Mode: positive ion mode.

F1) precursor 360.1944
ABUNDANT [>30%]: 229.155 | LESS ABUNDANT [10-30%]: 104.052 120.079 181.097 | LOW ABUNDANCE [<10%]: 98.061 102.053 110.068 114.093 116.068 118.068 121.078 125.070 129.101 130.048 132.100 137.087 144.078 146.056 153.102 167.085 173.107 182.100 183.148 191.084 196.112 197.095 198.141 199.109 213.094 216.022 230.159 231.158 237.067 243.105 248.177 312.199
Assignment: Ion formula probably C21H27FNO3+. A better scan would help confirm this. Some main peaks are unassigned, so the spectrum may be mixed. tR 175 s.

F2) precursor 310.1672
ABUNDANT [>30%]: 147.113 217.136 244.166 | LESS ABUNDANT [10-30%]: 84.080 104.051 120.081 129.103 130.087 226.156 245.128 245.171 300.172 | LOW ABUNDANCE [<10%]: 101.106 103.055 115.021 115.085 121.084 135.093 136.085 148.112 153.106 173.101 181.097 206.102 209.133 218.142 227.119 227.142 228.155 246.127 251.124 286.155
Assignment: Small ions: 101.106 C5H13N2+, 84.080 C5H10N+. Formula: undetermined. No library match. tR 173 s.

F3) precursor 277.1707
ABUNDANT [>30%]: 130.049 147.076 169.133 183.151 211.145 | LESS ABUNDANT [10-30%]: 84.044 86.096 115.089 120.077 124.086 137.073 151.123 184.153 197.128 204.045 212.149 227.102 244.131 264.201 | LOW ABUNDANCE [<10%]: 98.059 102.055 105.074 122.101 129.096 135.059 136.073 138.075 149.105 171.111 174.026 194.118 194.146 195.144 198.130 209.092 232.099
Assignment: Small ions: 102.055 C4H8NO2+, 86.096 C5H12N+. Often a marker: 86.096 (leucine or isoleucine immonium); isomers are possible. Formula: undetermined. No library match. tR 171 s.

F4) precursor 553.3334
ABUNDANT [>30%]: 244.130 [C10H18N3O4+] | LESS ABUNDANT [10-30%]: 147.077 [C5H11N2O3+] 183.149 [C10H19N2O+] 211.144 [C11H19N2O2+] 245.133 | LOW ABUNDANCE [<10%]: 169.133 197.128 212.146 227.103 310.211 343.196 553.333 [precursor]
Assignment: Tentatively CC(C)CC(N)C(=O)N1CCCC1C(=O)NC(C(=O)N1CCCC1C(=O)NC(CCC(N)=O)C(=O)O)C(C)C or a related isomer (C26H44N6O7, [M+H]+). Confidence 0.54. tR 169 s.
Possible structures for C26H44N6O7 [M+H]+ (probability): 0.54 CC(C)CC(N)C(=O)N1CCCC1C(=O)NC(C(=O)N1CCCC1C(=O)NC(CCC(N)=O)C(=O)O)C(C)C; 0.07 CCC(C)C(N)C(=O)N1CCCC1C(=O)NC(C(=O)N1CCCC1C(=O)NC(CCC(N)=O)C(=O)O)C(C)C (in silico); 0.39 not listed

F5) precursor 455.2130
ABUNDANT [>30%]: 181.097 [C9H13N2O2+] 183.113 [C9H15N2O2+] 209.090 | LESS ABUNDANT [10-30%]: 102.055 [C4H8NO2+] 118.084 129.103 [C6H13N2O+] 182.101 217.120 227.064 229.119 [C10H17N2O4+] 229.156 338.137 [C15H20N3O6+] | LOW ABUNDANCE [<10%]: 110.070 [C5H8N3+] 112.076 [C6H10NO+] 127.082 138.092 [C8H12NO+] 167.082 [C8H11N2O2+] 181.065 [C13H9O+] 184.110 185.094 [C8H13N2O3+] 195.120 199.107 [C9H15N2O3+] 201.123 [C9H17N2O3+] 203.118 [C12H15N2O+] 206.149 [C8H20N3O3+] 207.121 211.114 217.077 226.118 [C10H16N3O3+] 227.106 [C15H15O2+] 235.117 245.133 251.081 265.127 355.155 438.206
Assignment: Likely formula C20H32N4O9 ([M+H-H2O]+, ion C20H31N4O8+). A better scan would help confirm this. Confidence 0.83. tR 170 s.
Possible structures for C20H32N4O9 [M+H-H2O]+ (probability): 0.13 CC(C)C(NC(=O)C(CCC(=O)O)NC(=O)C1CCCN1C(=O)C(N)CCC(=O)O)C(=O)O (in silico); 0.87 not listed

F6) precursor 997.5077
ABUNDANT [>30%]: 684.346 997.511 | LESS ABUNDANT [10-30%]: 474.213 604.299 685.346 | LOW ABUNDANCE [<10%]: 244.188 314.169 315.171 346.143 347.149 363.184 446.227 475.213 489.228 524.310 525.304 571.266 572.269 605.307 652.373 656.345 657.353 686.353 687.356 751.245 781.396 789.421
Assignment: Ion formula probably C46H69N12O13+. A better scan would help confirm this. Confidence 0.72. tR 174 s.

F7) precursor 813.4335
ABUNDANT [>30%]: 217.118 312.192 318.166 528.302 597.324 | LESS ABUNDANT [10-30%]: 211.143 244.129 286.141 294.183 313.195 383.191 496.276 529.306 598.326 813.436 [precursor] | LOW ABUNDANCE [<10%]: 183.149 [C10H19N2O+] 187.072 212.148 218.122 228.171 230.113 319.169 321.178 359.194 387.189 440.253 487.289 498.253 510.288 517.303 530.308 569.325 579.313 580.317 599.336 627.375
Assignment: Likely formula C36H60N8O13 ([M+H]+, ion C36H61N8O13+). Confidence 0.81. tR 178 s.

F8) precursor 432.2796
ABUNDANT [>30%]: 89.060 [C4H9O2+] 133.086 [C6H13O3+] | LESS ABUNDANT [10-30%]: 177.111 [C8H17O4+] | LOW ABUNDANCE [<10%]: 87.043 90.064 117.091 120.078 126.055 129.102 131.070 134.089 169.134 171.108 173.131 [C13H17+] 178.117 221.137 334.172 415.249
Assignment: Likely Nonaethylene glycol, OCCOCCOCCOCCOCCOCCOCCOCCOCCO (C18H38O10, [M+NH4]+). Likely class: Organooxygen compounds. Confidence 0.85. tR 177 s.
Possible structures for C18H38O10 [M+NH4]+ (probability): 0.85 Nonaethylene glycol, OCCOCCOCCOCCOCCOCCOCCOCCOCCO; 0.15 not listed

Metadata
MS platform: maXis
Setting: bioreactor
Time: 24 h
Data set: Bile Acid Bioreactor Samples
Tags: Bile Acids
